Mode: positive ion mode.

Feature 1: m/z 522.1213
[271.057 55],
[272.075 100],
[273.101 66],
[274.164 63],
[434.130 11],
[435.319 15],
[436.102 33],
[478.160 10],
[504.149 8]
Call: Ranked ion formulas (unconfirmed): C16H29NO16P+ 0.68; C27H24NO8S+ 0.19. Top candidate: [M+H]+ of C16H28NO16P. Assuming C16H29NO16P+: main product ions: 274.164 C13H24NO5+, 272.075 C11H14NO7+, 271.057 C8H16O8P+. The spectrum may be mixed. It comes off at 3026 s. Collision energy 35.

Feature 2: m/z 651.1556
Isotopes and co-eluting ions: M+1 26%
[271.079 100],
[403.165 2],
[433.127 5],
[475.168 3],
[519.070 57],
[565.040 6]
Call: Composition C29H31O17+; not identified further. A better scan would help confirm this. It comes off at 3026 s. Collision energy 35.

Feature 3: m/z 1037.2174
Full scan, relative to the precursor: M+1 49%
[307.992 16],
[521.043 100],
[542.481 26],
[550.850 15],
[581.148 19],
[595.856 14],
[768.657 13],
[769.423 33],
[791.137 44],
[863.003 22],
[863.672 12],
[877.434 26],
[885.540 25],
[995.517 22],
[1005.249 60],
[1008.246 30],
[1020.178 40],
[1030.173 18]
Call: Composition C48H45O26+; not identified further. Another ion of the same compound would help confirm this. Some main peaks are unassigned, so the spectrum may be mixed. It comes off at 3027 s. Collision energy 35.

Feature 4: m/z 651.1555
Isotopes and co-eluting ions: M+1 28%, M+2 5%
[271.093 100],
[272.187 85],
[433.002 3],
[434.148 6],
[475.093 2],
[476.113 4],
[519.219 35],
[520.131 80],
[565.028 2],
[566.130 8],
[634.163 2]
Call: Composition C29H31O17+; not identified further. A better scan would help confirm this. Some main peaks are unassigned, so the spectrum may be mixed. It comes off at 3031 s. Collision energy 35.

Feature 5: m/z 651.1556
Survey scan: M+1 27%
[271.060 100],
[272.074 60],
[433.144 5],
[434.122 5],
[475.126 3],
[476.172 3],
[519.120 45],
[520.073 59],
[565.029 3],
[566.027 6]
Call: Composition C29H31O17+; not identified further. A better scan would help confirm this. Estimated probability 0.98. It comes off at 3033 s. Collision energy 35.
Fragment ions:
  271.060 C15H11O5+

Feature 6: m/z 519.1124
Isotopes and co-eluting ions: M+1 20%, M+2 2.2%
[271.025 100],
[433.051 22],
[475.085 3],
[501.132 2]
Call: Composition C24H23O13+; not identified further. A better scan would help confirm this. It comes off at 3034 s. Collision energy 35.

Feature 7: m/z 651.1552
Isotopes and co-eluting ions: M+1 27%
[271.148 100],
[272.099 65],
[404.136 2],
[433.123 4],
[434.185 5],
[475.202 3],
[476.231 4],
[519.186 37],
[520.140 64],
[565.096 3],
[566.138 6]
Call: Composition C29H31O17+; not identified further. A better scan would help confirm this. Estimated probability 0.98. It comes off at 3034 s. Collision energy 35.
Fragment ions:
  271.148 C21H19+
  519.186 C26H31O11+

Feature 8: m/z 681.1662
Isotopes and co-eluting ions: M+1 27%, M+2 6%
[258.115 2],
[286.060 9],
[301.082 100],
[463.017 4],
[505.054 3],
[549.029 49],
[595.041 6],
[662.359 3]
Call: Composition C30H33O18+; not identified further. A better scan would help confirm this. Some main peaks are unassigned, so the spectrum may be mixed. It comes off at 3035 s. Collision energy 35.

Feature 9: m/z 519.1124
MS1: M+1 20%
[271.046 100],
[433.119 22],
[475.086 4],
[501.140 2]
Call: [M+H]+ of C24H22O13; a weak lead is O=C(O)CC(=O)OCC1OC(Oc2cc(O)c3c(=O)cc(-c4ccc(O)cc4)oc3c2)C(O)C(O)C1O or something close to it. A better scan would help confirm this. Estimated probability 0.53. It comes off at 3036 s. Collision energy 35.
Fragment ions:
  271.046 C11H11O8+

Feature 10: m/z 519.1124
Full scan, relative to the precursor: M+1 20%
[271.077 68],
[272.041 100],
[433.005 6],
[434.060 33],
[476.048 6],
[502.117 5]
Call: Composition C24H23O13+; not identified further. A better scan would help confirm this. It comes off at 3036 s. Collision energy 35.

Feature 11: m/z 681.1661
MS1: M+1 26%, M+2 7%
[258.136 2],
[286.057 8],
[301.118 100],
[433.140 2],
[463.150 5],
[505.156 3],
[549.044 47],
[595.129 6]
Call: Composition C30H33O18+; not identified further. A better scan would help confirm this. Some main peaks are unassigned, so the spectrum may be mixed. It comes off at 3036 s. Collision energy 35.

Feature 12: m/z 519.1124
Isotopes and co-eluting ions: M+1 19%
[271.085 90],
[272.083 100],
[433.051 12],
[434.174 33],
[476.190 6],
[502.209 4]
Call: Composition C24H23O13+; not identified further. A better scan would help confirm this. Some main peaks are unassigned, so the spectrum may be mixed. It comes off at 3038 s. Collision energy 35.

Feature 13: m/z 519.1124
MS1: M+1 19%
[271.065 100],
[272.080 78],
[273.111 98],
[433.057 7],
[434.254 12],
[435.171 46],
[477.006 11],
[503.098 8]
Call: Composition C24H23O13+; not identified further. A better scan would help confirm this. It comes off at 3038 s. Collision energy 35.

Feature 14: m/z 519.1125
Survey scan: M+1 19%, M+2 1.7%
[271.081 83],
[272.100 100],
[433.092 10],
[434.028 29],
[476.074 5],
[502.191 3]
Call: Composition C24H23O13+; not identified further. A better scan would help confirm this. It comes off at 3040 s. Collision energy 35.

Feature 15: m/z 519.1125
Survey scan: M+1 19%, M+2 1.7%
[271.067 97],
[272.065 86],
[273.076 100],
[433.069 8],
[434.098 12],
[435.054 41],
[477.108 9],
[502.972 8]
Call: Composition C24H23O13+; not identified further. A better scan would help confirm this. It comes off at 3040 s. Collision energy 35.

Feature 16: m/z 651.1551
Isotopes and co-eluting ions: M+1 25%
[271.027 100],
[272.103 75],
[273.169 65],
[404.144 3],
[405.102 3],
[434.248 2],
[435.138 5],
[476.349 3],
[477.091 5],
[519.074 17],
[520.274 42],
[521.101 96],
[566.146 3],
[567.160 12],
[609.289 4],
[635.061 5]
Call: Composition C29H31O17+; not identified further. A better scan would help confirm this. It comes off at 3041 s. Collision energy 35.

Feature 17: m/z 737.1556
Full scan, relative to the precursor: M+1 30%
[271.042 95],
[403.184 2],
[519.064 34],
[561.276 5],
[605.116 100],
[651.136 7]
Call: Neutral losses: C5H8O4 to 605.116. Ranked ion formulas (unconfirmed): C35H39BrNaO11+ 0.10. It comes off at 3042 s. Collision energy 35.

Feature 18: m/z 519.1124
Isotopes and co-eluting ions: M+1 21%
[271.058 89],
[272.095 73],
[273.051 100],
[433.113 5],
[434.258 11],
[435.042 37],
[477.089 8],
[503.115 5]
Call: Composition C24H23O13+; not identified further. A better scan would help confirm this. Some main peaks are unassigned, so the spectrum may be mixed. It comes off at 3043 s. Collision energy 35.

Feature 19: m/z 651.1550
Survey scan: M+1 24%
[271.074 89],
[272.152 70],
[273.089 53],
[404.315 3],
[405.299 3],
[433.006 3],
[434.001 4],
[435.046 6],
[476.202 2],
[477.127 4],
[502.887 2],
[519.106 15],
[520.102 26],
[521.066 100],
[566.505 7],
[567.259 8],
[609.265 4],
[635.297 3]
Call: Composition C29H31O17+; not identified further. A better scan would help confirm this. Some main peaks are unassigned, so the spectrum may be mixed. It comes off at 3043 s. Collision energy 35.

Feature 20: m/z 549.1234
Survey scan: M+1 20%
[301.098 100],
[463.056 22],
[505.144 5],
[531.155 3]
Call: Composition C25H25O14+; not identified further. A better scan would help confirm this. Some main peaks are unassigned, so the spectrum may be mixed. It comes off at 3045 s. Collision energy 35.

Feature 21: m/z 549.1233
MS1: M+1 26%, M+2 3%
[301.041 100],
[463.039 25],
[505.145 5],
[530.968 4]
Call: Likely Chrysoeriol 7-O-(6''-malonyl-glucoside), COc1cc(-c2cc(=O)c3c(O)cc(OC4OC(COC(=O)CC(=O)O)C(O)C(O)C4O)cc3o2)ccc1O or a close isomer (C25H24O14, [M+H]+). A better scan would help confirm this. Estimated probability 0.72. It comes off at 3046 s. Collision energy 35.
Fragment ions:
  301.041 C8H13O12+

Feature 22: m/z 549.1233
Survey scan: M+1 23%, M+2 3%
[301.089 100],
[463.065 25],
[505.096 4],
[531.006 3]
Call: Composition C25H25O14+; not identified further. A better scan would help confirm this. It comes off at 3048 s. Collision energy 35.

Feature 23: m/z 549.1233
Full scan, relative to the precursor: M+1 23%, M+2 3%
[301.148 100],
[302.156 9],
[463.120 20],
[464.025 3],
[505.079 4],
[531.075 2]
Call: Composition C25H25O14+; not identified further. A better scan would help confirm this. It comes off at 3048 s. Collision energy 35.

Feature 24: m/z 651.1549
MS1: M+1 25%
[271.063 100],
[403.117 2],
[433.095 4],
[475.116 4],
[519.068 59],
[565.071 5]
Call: Composition C29H31O17+; not identified further. A better scan would help confirm this. Some main peaks are unassigned, so the spectrum may be mixed. It comes off at 3050 s. Collision energy 35.

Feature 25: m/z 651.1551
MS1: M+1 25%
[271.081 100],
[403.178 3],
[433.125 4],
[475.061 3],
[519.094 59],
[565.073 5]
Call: Composition C29H31O17+; not identified further. A better scan would help confirm this. Estimated probability 0.98. It comes off at 3052 s. Collision energy 35.
Fragment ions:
  271.081 C12H15O7+
  519.094 C27H19O11+

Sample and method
Listed for the study as a whole: Petroselinum crispum, blank sample
MS platform: LTQ-FT (Thermo Fisher Scientific)
This injection: organism: Petroselinum crispum; cultivar: Paramount; treatment: greenhouse grown, 34S labeled; tissue: shoot
Dataset: LC-MS analysis of parsley
Repository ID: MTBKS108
